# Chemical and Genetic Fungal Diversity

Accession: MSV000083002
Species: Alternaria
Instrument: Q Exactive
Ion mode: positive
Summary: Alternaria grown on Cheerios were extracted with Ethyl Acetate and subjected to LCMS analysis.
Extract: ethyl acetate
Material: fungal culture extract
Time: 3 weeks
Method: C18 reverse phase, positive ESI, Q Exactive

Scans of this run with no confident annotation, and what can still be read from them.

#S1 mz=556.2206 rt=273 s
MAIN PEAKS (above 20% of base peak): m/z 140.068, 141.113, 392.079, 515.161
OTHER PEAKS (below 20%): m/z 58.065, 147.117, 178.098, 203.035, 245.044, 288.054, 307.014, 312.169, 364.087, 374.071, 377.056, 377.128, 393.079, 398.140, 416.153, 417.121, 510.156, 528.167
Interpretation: Low-mass fragments fit 147.117 C11H15+, 141.113 C6H13N4+, 58.065 C3H8N+. No formula scored well. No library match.

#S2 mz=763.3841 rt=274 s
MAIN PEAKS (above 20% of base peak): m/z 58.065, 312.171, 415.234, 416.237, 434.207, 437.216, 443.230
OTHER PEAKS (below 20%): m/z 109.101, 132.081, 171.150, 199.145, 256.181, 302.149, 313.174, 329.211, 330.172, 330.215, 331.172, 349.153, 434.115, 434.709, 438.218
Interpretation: Low-mass fragments fit 171.150 C9H19N2O+, 132.081 C9H10N+, 109.101 C8H13+, 58.065 C3H8N+. No formula scored well. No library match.

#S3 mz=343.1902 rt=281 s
MAIN PEAKS (above 20% of base peak): m/z 95.049 [C6H7O+], 95.086 [C7H11+], 123.044 [C7H7O2+], 145.101 [C11H13+ (C10H14O4 lost)], 163.037, 203.105, 203.143 [C14H19O+ (C7H8O3 lost)], 297.185 [C20H25O2+ (CH2O2 lost)], 325.180 [C21H25O3+ (H2O lost)], 343.190 [C21H27O4+ precursor]
OTHER PEAKS (below 20%): m/z 109.101 [C8H13+], 119.086 [C9H11+], 133.101 [C10H13+], 141.055 [C7H9O3+], 147.117 [C11H15+ (C10H12O4 lost)], 175.148 [C13H19+ (C8H8O4 lost)], 185.133 [C14H17+ (C7H10O4 lost)], 187.148 [C14H19+ (C7H8O4 lost)], 201.127 [C14H17O+ (C7H10O3 lost)], 279.174 [C20H23O+ (CH2O2 + H2O lost)], 307.169 [C21H23O2+ (2 H2O lost)], 315.195 [C20H27O3+ (CO lost)]
Interpretation: Ion formula C21H27O4+; adduct and structure open. Confidence 1.00.

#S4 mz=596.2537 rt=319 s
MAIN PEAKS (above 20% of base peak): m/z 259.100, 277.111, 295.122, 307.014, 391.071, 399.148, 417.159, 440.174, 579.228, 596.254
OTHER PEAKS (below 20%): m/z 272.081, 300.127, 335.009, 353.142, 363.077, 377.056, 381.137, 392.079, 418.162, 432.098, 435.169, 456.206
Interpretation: Losses from the precursor: NH3 to 579.228. No formula scored well. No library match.

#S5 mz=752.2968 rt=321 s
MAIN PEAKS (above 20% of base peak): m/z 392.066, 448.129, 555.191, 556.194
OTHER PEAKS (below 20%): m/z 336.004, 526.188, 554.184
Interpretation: Formula candidates: C32H50NO19+ (96% of fragment height). Top candidate: [M+NH4]+ of C32H46O19. If C32H50NO19+: fragment formulas: 555.191 C22H35O16+, 448.129 C14H26NO15+, 392.066 C10H18NO15+. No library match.

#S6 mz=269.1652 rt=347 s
MAIN PEAKS (above 20% of base peak): m/z 148.076 [C9H10NO+ (piece *C(=O)c1ccc(N(C)C)cc1)], 269.165 [C17H21N2O+ precursor]
OTHER PEAKS (below 20%): m/z 57.070, 69.070, 71.086, 81.070 [C6H9+ (C11H12N2O lost)], 95.086 [C7H11+ (C10H10N2O lost)], 107.085 [C8H11+ (C9H10N2O lost)], 109.101, 135.081 [C9H11O+ (C8H10N2 lost)], 136.062, 145.101, 149.079, 159.117 [C12H15+ (C5H6N2O lost)], 209.133 [C16H17+ (CH4N2O lost)], 210.091, 251.201, 254.141 [C16H18N2O+•]
Interpretation: [M+H]+ of C17H20N2O, probably Michler`s ketone, CN(C)c1ccc(C(=O)c2ccc(N(C)C)cc2)cc1. Confidence 0.89.
Ranked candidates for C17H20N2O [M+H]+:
Michler`s ketone, CN(C)c1ccc(C(=O)c2ccc(N(C)C)cc2)cc1: 0.89
not listed: 0.11

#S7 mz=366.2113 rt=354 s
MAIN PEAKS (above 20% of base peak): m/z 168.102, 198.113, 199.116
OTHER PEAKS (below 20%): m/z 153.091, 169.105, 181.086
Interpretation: Formula candidates: C16H32NO8+ (77% of fragment height). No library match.

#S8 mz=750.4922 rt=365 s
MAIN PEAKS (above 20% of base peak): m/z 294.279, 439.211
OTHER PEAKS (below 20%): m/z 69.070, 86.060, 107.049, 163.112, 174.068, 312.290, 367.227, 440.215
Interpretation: Low-mass fragments fit 163.112 C11H15O+, 86.060 C4H8NO+, 69.070 C5H9+. No formula scored well. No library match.

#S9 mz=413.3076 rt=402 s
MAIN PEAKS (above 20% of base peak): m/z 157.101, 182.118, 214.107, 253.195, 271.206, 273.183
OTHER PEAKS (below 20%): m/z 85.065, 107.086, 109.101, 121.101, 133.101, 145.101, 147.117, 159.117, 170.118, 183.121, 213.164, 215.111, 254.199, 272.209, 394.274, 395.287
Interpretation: Low-mass fragments fit 170.118 C9H16NO2+, 159.117 C12H15+, 157.101 C12H13+, 147.117 C11H15+, 145.101 C11H13+, 133.101 C10H13+, 121.101 C9H13+, 109.101 C8H13+, 107.086 C8H11+, 85.065 C5H9O+. No formula scored well. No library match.

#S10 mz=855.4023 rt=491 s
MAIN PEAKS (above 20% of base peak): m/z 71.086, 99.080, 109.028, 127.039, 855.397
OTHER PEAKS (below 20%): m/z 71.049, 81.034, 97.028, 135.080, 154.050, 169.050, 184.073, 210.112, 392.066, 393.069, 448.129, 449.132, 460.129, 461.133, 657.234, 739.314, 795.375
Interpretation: Low-mass fragments fit 169.050 C8H9O4+, 154.050 C7H8NO3+, 135.080 C9H11O+, 127.039 C6H7O3+, 109.028 C6H5O2+, 99.080 C6H11O+, 97.028 C5H5O2+, 81.034 C5H5O+, 71.086 C5H11+, 71.049 C4H7O+. No formula scored well. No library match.

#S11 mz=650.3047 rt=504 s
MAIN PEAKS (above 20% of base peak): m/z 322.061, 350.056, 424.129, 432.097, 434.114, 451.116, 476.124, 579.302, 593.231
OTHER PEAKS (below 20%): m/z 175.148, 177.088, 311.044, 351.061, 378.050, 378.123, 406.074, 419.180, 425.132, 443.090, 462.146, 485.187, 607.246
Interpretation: No formula scored well. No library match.

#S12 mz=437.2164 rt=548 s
MAIN PEAKS (above 20% of base peak): m/z 437.216 [C22H30N4NaO4+ precursor]
OTHER PEAKS (below 20%): m/z 57.070 [C4H9+], 69.070 [C5H9+], 71.085 [C5H11+], 81.070 [C6H9+], 83.086 [C6H11+], 89.060, 93.070 [C7H9+], 95.086 [C7H11+], 107.086 [C8H11+], 109.101 [C8H13+], 121.101 [C9H13+], 123.117 [C9H15+], 154.050 [C7H8NO3+], 156.138 [C9H18NO+], 165.089 [C8H14NaO2+], 178.032, 180.102 [C10H14NO2+], 198.113 [C10H16NO3+], 210.113 [C11H16NO3+], 211.085 [C11H12N2NaO+], 401.196
Interpretation: [M+Na]+ of C22H30N4O4; a weak lead is Tentoxin, CC(C)CC1NC(=O)C(C)N(C)C(=O)CNC(=O)C(=Cc2ccccc2)N(C)C1=O or something close to it. Another ion of the same compound would help confirm this. Confidence 0.65.

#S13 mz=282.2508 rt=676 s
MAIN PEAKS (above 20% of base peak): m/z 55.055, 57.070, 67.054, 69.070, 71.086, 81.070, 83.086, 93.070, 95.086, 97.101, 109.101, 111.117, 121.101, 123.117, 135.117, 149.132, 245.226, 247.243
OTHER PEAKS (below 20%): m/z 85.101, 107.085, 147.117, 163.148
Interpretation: Low-mass fragments fit 85.101 C6H13+, 81.070 C6H9+, 71.086 C5H11+, 69.070 C5H9+, 67.054 C5H7+, 57.070 C4H9+, 55.055 C4H7+. No formula scored well. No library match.

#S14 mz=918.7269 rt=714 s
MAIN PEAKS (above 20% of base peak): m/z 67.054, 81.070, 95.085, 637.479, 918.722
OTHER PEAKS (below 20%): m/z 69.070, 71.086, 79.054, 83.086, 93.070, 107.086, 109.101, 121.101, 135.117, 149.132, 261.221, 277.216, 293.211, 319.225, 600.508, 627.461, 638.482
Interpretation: Ion formula probably C57H98NaO7+.
